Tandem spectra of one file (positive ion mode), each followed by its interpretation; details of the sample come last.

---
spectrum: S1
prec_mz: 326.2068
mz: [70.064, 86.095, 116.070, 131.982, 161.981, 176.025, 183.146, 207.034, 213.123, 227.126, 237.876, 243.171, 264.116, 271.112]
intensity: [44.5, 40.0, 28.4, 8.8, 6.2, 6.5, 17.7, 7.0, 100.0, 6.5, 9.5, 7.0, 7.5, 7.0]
ann: ["C4H8N+", "C5H12N+", "C5H10NO2+", null, null, null, null, null, "C10H17N2O3+", null, null, "C12H23N2O3+", null, null]
Annotation: Tentatively Ile-Pro-Pro, CCC(C)C(N)C(=O)N1CCCC1C(=O)N1CCCC1C(=O)O or a related isomer (C16H27N3O4, [M+H]+). Class: Polypeptides. RT = 118 s.
Structure candidates for C16H27N3O4 [M+H]+, most likely first: 0.34 Ile-Pro-Pro, CCC(C)C(N)C(=O)N1CCCC1C(=O)N1CCCC1C(=O)O; 0.30 Leu-Pro-Pro, CC(C)CC(N)C(=O)N1CCCC1C(=O)N1CCCC1C(=O)O; 0.36 not listed

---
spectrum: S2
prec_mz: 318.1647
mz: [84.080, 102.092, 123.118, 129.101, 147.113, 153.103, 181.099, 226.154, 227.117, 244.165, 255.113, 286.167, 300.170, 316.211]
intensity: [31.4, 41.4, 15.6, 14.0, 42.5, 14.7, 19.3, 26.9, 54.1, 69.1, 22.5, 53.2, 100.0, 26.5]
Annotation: Best ion formula, uncertain: C13H24N3O6+. This spectrum alone may not be enough to confirm it. RT = 118 s

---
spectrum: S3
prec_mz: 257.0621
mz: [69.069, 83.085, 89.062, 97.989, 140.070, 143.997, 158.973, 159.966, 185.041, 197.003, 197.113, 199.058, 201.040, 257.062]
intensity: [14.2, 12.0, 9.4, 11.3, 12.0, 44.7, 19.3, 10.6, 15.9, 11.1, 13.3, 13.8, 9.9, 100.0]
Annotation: Fragments with one fitting formula: 69.069 C5H9+. Formula: undetermined. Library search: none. RT = 127 s

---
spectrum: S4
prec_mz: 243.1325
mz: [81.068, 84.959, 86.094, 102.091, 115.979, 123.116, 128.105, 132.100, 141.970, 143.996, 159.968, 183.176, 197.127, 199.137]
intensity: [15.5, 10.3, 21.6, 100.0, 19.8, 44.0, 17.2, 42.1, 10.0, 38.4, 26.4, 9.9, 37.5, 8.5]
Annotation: Mass differences fit CH2O2 to 197.127. Tentative formulas, best first: C11H19N2O4+ (34% of fragment height). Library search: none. RT = 137 s

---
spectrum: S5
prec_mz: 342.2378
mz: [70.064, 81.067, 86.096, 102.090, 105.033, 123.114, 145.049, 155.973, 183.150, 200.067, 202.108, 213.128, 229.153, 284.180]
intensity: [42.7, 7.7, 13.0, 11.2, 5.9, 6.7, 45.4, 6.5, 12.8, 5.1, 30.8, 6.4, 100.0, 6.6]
ann: ["C4H8N+", null, "C5H12N+", "C5H12NO+", "C7H5O+", null, "C6H9O4+", null, null, "C7H10N3O4+", null, "C15H17O+", "C11H21N2O3+", null]
Annotation: [M+H]+ of C17H31N3O4; probably diprotin A, CCC(C)C(N)C(=O)N1CCCC1C(=O)NC(C(=O)O)C(C)CC or a near isomer. RT = 155 s.
Structure candidates for C17H31N3O4 [M+H]+, most likely first: 0.22 diprotin A, CCC(C)C(N)C(=O)N1CCCC1C(=O)NC(C(=O)O)C(C)CC; 0.05 Ile-Pro-Leu, CCC(C)C(N)C(=O)N1CCCC1C(=O)NC(CC(C)C)C(=O)O; 0.03 Leu-Pro-Ile, CCC(C)C(NC(=O)C1CCCN1C(=O)C(N)CC(C)C)C(=O)O; 0.70 not listed

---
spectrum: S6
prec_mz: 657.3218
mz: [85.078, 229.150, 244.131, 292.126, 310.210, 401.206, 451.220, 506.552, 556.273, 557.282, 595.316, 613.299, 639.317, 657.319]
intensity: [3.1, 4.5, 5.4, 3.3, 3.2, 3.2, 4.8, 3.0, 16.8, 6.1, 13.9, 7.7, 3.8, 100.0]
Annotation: Ion C30H46N6NaO9+, likely [M+Na]+ of C30H46N6O9; structure open. Another ion of the same compound would help confirm this. RT = 159 s

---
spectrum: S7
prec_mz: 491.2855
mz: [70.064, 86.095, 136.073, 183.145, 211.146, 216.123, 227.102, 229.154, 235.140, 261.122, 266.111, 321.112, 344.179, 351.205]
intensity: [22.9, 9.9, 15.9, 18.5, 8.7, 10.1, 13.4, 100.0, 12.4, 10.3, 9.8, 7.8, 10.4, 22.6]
ann: ["C4H8N+", "C5H12N+", null, null, null, "C10H18NO4+", "C10H15N2O4+", "C11H21N2O3+", null, "C14H17N2O3+", "C12H16N3O4+", null, "C15H26N3O6+", "C22H27N2O2+"]
Annotation: Ion C25H39N4O6+, likely [M+H]+ of C25H38N4O6; structure open. RT = 169 s.
Structure candidates for C25H38N4O6 [M+H]+, most likely first: 0.31 tyrosyl-l-valyl-l-prolyl-l-leucine, CC(C)CC(NC(=O)C1CCCN1C(=O)C(NC(=O)C(N)Cc1ccc(O)cc1)C(C)C)C(=O)O; 0.03 CCC(C)C(NC(=O)C1CCCN1C(=O)C(NC(=O)C(N)Cc1ccc(O)cc1)C(C)C)C(=O)O (in silico); 0.03 CCC(C)C(NC(=O)C1CCCN1C(=O)C(Cc1ccc(O)cc1)NC(=O)C(N)C(C)C)C(=O)O (in silico); 0.63 not listed

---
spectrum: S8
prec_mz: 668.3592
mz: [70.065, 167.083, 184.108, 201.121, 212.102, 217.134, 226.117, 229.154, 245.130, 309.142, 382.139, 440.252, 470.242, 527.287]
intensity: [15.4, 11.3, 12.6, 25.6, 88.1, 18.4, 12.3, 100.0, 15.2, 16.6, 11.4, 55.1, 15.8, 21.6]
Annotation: Fragments with one fitting formula: 70.065 C4H8N+. Often a marker: 70.065 (proline immonium); isomers are possible. Formula: undetermined. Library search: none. RT = 176 s

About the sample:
Acquired on: impact
Study design: Pseudomonas aeruginosa PAO1 was grown statically for 72 h in synthetic cystic fibrosis sputum medium (SCFM1) with or without 0.5% porcine gastric mucin. The study asks how mucin changes secondary metabolite production, including siderophores. Uninoculated medium controls and standard mixes were also run.
Medium: SCFM1
Time: 72 h
Run type: medium control
Title: Porcine Gastric Mucin Impacts Pseudomonas aeruginosa Chemotype
